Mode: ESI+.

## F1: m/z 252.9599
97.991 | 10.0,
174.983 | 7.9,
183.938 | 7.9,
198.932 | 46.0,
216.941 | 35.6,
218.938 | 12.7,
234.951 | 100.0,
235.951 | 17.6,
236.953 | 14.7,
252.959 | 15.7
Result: Likely inorganic or metal-containing ion. This scan alone may not settle the call. Confidence 0.78. Observed at 1.3 min.

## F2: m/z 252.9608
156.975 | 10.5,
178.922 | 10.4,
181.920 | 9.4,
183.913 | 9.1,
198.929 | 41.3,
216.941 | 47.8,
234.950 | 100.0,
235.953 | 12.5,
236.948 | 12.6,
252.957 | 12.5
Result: Likely inorganic or metal-containing ion. This scan alone may not settle the call. Confidence 0.78. Observed at 1.3 min.

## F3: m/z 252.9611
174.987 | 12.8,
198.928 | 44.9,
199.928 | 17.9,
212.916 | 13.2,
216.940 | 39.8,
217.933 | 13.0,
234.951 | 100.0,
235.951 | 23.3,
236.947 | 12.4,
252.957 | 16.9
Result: Likely inorganic or metal-containing ion. This scan alone may not settle the call. Confidence 0.69. Observed at 1.9 min.

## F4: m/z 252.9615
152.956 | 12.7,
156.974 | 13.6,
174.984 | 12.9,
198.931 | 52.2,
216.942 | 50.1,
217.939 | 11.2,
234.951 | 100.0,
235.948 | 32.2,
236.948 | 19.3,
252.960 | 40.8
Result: Likely inorganic or metal-containing ion. This scan alone may not settle the call. Confidence 0.72. Observed at 1.9 min.

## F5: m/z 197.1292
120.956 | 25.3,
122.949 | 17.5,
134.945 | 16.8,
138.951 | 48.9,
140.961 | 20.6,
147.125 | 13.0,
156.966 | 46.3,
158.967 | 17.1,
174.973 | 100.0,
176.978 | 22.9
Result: No confident match or formula. Observed at 2.0 min.

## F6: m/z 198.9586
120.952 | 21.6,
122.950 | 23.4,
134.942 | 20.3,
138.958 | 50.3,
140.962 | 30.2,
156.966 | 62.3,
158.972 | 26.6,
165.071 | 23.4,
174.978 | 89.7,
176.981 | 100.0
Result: Neutral losses: CH2O2 + H2O to 134.942. Observed at 2.5 min.

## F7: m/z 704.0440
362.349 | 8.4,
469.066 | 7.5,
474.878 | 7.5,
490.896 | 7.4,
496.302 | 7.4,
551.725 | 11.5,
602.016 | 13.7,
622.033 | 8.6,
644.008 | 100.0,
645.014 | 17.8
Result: Ranked ion formulas (unconfirmed): C18H21F3N3O23+, score 0.99. If right, neutral C18H20F3N3O23, [M+H]+. Observed at 3.1 min.

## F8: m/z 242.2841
98.058 | 7.5,
100.111 | 36.0 C6H14N+,
101.118 | 11.4,
130.158 | 12.7 C8H20N+,
142.159 | 100.0 C9H20N+,
143.165 | 23.3,
154.076 | 7.7,
184.206 | 39.6 C12H26N+ (loss of C4H10),
186.221 | 53.2 C12H28N+ (loss of C4H8),
242.283 | 52.8 precursor
Result: Composition C16H36N+; not identified further. Class: Organonitrogen compounds. This scan alone may not settle the call. Confidence 0.97. Observed at 4.8 min.

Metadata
Acquired on: maXis
Method: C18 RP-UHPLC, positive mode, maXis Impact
Run type: blank
Data set: Breast Milk metabolomics - Solvent Screen
Tags: Breast Milk
Accession: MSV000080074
